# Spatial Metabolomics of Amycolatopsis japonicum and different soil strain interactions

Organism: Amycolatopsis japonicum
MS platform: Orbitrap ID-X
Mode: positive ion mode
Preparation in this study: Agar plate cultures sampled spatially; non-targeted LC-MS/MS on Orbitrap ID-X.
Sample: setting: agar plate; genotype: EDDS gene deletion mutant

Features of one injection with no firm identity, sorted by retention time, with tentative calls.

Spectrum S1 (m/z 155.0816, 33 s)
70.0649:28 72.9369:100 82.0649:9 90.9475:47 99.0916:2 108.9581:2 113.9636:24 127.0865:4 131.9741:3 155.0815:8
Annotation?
Best ion formula, uncertain: C7H11N2O2+. Some main peaks are unassigned, so the spectrum may be mixed.

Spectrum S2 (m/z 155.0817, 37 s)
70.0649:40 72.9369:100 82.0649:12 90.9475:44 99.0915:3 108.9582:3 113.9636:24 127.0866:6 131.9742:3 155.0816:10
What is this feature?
Best ion formula, uncertain: C7H11N2O2+. Some main peaks are unassigned, so the spectrum may be mixed.

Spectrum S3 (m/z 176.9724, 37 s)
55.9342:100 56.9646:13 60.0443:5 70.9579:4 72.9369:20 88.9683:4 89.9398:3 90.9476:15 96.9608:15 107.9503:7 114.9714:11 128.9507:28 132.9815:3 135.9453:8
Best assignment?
Likely inorganic or metal-containing ion.

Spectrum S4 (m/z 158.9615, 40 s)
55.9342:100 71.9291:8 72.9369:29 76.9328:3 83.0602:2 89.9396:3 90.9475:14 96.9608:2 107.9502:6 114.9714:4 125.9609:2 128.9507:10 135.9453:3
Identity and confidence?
Likely inorganic or metal-containing ion.

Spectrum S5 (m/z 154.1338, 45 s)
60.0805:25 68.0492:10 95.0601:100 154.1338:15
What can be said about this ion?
[M]+ of C8H16N3; best candidate, uncertain: 2-(1H-imidazol-5-yl)ethyl-trimethylazanium, C[N+](C)(C)CCc1cnc[nH]1.
Structure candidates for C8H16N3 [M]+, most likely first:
  2-(1H-imidazol-5-yl)ethyl-trimethylazanium, C[N+](C)(C)CCc1cnc[nH]1 64%
  none of these 36%
Assigned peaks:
  m/z 154.1338 C8H16N3+ (precursor)
  m/z 95.0601 C5H7N2+ loss of C3H9N
  m/z 68.0492 C4H6N+ loss of C4H10N2
  m/z 60.0805 C3H10N+ loss of C5H6N2

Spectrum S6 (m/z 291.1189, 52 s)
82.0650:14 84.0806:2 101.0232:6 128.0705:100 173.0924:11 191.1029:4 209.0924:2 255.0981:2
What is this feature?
[M+H]+ of C11H18N2O7; best candidate, uncertain: N-succinyl-LL-2,6-diaminopimelic acid, NC(CCCC(NC(=O)CCC(=O)O)C(=O)O)C(=O)O.
Structure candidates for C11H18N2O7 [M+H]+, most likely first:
  N-succinyl-LL-2,6-diaminopimelic acid, NC(CCCC(NC(=O)CCC(=O)O)C(=O)O)C(=O)O 68%
  none of these 32%
Assigned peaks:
  m/z 191.1029 C7H15N2O4+ loss of C4H4O3
  m/z 173.0924 C7H13N2O3+ loss of C4H6O4
  m/z 128.0705 C6H10NO2+ loss of C5H9NO5
  m/z 101.0232 C4H5O3+ loss of C7H14N2O4
  m/z 82.0650 C5H8N+

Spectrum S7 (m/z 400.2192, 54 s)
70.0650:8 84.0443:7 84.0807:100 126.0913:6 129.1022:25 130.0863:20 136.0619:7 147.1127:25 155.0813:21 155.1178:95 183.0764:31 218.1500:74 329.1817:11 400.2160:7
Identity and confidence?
Likely formula C17H29N5O6 ([M+H]+, ion C17H30N5O6+).
Assigned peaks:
  m/z 400.2160 C17H30N5O6+ (precursor)
  m/z 329.1817 C14H25N4O5+ loss of C3H5NO
  m/z 218.1500 C9H20N3O3+ loss of C8H10N2O3
  m/z 183.0764 C8H11N2O3+
  m/z 155.1178 C8H15N2O+
  m/z 155.0813 C7H11N2O2+
  m/z 147.1127 C6H15N2O2+
  m/z 136.0619 C5H6N5+
  m/z 130.0863 C6H12NO2+
  m/z 129.1022 C6H13N2O+
  m/z 126.0913 C7H12NO+
  m/z 84.0807 C5H10N+
  m/z 84.0443 C4H6NO+
  m/z 70.0650 C4H8N+

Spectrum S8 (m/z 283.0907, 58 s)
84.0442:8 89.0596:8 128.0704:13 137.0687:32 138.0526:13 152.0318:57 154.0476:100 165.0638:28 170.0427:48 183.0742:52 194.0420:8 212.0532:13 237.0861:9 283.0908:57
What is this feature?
Best ion formula, uncertain: C10H16N2NaO6+. Another ion of the same compound would help confirm this.
Assigned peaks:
  m/z 283.0908 C10H16N2NaO6+ (precursor)
  m/z 212.0532 C7H11NNaO5+ loss of C3H5NO
  m/z 194.0420 C7H9NNaO4+ loss of C3H7NO2
  m/z 183.0742 C6H12N2NaO3+ loss of C4H4O3
  m/z 170.0427 C5H9NNaO4+ loss of C5H7NO2
  m/z 165.0638 C6H10N2NaO2+ loss of C4H6O4
  m/z 154.0476 C5H9NNaO3+ loss of C5H7NO3
  m/z 152.0318 C5H7NNaO3+ loss of C5H9NO3
  m/z 138.0526 C5H9NNaO2+ loss of C5H7NO4
  m/z 137.0687 C5H10N2NaO+ loss of C5H6O5
  m/z 128.0704 C6H10NO2+ loss of C4H6NNaO4
  m/z 89.0596 C4H9O2+ loss of C6H7N2NaO4
  m/z 84.0442 C4H6NO+ loss of C6H10NNaO5

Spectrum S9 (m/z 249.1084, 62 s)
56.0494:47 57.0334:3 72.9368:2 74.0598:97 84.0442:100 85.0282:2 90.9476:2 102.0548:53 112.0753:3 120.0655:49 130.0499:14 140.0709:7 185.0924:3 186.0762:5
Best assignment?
Likely gamma-glutamylthreonine, CC(O)C(NC(=O)CCC(N)C(=O)O)C(=O)O (C9H16N2O6, [M+H]+). Class: Carboxylic acids and derivatives.
Structure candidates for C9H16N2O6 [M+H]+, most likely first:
  gamma-glutamylthreonine, CC(O)C(NC(=O)CCC(N)C(=O)O)C(=O)O 77%
  none of these 23%
Assigned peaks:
  m/z 186.0762 C8H12NO4+ loss of CH5NO2
  m/z 140.0709 C7H10NO2+ loss of C2H7NO4
  m/z 130.0499 C5H8NO3+ (piece *C(=O)CCC(N)C(=O)O)
  m/z 120.0655 C4H10NO3+ (piece *NC(C(=O)O)C(C)O)
  m/z 102.0548 C4H8NO2+ (piece *CCC(N)C(=O)O)
  m/z 84.0442 C4H6NO+ loss of C5H11NO5
  m/z 74.0598 C3H8NO+ loss of C6H9NO5
  m/z 56.0494 C3H6N+ loss of C6H11NO6

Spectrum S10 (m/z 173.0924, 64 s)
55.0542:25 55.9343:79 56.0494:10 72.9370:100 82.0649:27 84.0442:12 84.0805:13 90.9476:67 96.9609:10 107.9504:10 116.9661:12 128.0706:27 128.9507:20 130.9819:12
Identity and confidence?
Likely formula C7H12N2O3 ([M+H]+, ion C7H13N2O3+). Some main peaks are unassigned, so the spectrum may be mixed.

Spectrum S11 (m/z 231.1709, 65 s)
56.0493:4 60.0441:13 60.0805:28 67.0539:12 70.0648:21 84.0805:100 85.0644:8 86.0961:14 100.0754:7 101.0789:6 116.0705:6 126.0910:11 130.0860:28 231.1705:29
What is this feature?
Likely (5-acetamido-5-carboxypentyl)-trimethylazanium, CC(=O)NC(CCCC[N+](C)(C)C)C(=O)O (C11H23N2O3, [M]+).
Structure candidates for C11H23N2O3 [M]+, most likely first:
  (5-acetamido-5-carboxypentyl)-trimethylazanium, CC(=O)NC(CCCC[N+](C)(C)C)C(=O)O 73%
  none of these 27%
Assigned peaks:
  m/z 231.1705 C11H23N2O3+ (precursor)
  m/z 130.0860 C6H12NO2+ loss of C5H11NO
  m/z 126.0910 C7H12NO+ loss of C4H11NO2
  m/z 116.0705 C5H10NO2+ loss of C6H13NO
  m/z 100.0754 C5H10NO+ loss of C6H13NO2
  m/z 86.0961 C5H12N+ loss of C6H11NO3
  m/z 85.0644 C5H9O+ loss of C6H14N2O2
  m/z 84.0805 C5H10N+ loss of C6H13NO3
  m/z 70.0648 C4H8N+ loss of C7H15NO3
  m/z 67.0539 C5H7+ loss of C6H16N2O3
  m/z 60.0805 C3H10N+ protonated trimethylamine
  m/z 60.0441 C2H6NO+ loss of C9H17NO2
  m/z 56.0493 C3H6N+ loss of C8H17NO3

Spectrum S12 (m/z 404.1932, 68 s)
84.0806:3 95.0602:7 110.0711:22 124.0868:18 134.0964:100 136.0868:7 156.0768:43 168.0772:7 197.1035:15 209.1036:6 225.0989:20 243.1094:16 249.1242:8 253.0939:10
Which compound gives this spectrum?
Tentatively CNC(Cc1ccccc1)C(=O)NC(CNC(Cc1c[nH]cn1)C(=O)O)C(=O)O or a related isomer (C19H25N5O5, [M+H]+). Class: Carboxylic acids and derivatives.
Structure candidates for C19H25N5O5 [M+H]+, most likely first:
  CNC(Cc1ccccc1)C(=O)NC(CNC(Cc1c[nH]cn1)C(=O)O)C(=O)O 68%
  none of these 32%
Assigned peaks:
  m/z 253.0939 C10H13N4O4+ loss of C9H13NO
  m/z 249.1242 C13H17N2O3+ loss of C6H9N3O2
  m/z 243.1094 C9H15N4O4+ loss of C10H11NO
  m/z 225.0989 C9H13N4O3+ loss of C10H13NO2
  m/z 209.1036 C9H13N4O2+ loss of C10H13NO3
  m/z 197.1035 C8H13N4O2+
  m/z 168.0772 C7H10N3O2+
  m/z 156.0768 C6H10N3O2+
  m/z 136.0868 C7H10N3+
  m/z 134.0964 C9H12N+
  m/z 124.0868 C6H10N3+
  m/z 110.0711 C5H8N3+
  m/z 95.0602 C5H7N2+

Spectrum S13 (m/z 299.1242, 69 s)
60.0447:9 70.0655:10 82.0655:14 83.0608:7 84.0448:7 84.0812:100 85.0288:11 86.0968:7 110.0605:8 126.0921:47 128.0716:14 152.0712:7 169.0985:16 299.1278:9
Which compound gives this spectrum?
Composition C13H19N2O6+; not identified further. Class: Carboxylic acids and derivatives. This scan alone may not settle the call.
Assigned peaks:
  m/z 152.0712 C8H10NO2+ loss of C5H9NO4
  m/z 126.0921 C7H12NO+ loss of C6H7NO5
  m/z 110.0605 C6H8NO+ loss of C7H11NO5
  m/z 86.0968 C5H12N+
  m/z 85.0288 C4H5O2+
  m/z 84.0812 C5H10N+
  m/z 84.0448 C4H6NO+
  m/z 83.0608 C4H7N2+
  m/z 82.0655 C5H8N+
  m/z 70.0655 C4H8N+
  m/z 60.0447 C2H6NO+

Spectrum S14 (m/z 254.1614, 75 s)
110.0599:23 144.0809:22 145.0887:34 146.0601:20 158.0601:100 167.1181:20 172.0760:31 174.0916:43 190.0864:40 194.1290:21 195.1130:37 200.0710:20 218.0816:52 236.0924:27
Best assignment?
Best ion formula, uncertain: C11H20N5O2+. This scan alone may not settle the call.

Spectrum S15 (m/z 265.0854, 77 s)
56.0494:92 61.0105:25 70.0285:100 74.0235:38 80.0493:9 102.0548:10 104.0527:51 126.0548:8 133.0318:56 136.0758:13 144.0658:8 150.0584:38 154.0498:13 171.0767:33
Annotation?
[M+H]+ of C9H16N2O5S; best candidate, uncertain: CSCCC(NC(=O)CC(N)C(=O)O)C(=O)O.
Structure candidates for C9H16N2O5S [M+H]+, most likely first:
  CSCCC(NC(=O)CC(N)C(=O)O)C(=O)O 69%
  Asp-Met, CSCCC(NC(=O)C(N)CC(=O)O)C(=O)O 4%
  none of these 27%
Assigned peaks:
  m/z 171.0767 C7H11N2O3+ loss of C2H6O2S
  m/z 154.0498 C7H8NO3+ loss of C2H9NO2S
  m/z 150.0584 C5H12NO2S+ loss of C4H5NO3
  m/z 144.0658 C6H10NO3+ loss of C3H7NO2S
  m/z 136.0758 C8H10NO+ loss of CH7NO4S
  m/z 133.0318 C5H9O2S+ loss of C4H8N2O3
  m/z 126.0548 C6H8NO2+ loss of C3H9NO3S
  m/z 104.0527 C4H10NS+ loss of C5H7NO5
  m/z 102.0548 C4H8NO2+ loss of C5H9NO3S
  m/z 80.0493 C5H6N+ loss of C4H11NO5S
  m/z 74.0235 C2H4NO2+ loss of C7H13NO3S
  m/z 70.0285 C3H4NO+ loss of C6H13NO4S
  m/z 61.0105 C2H5S+
  m/z 56.0494 C3H6N+
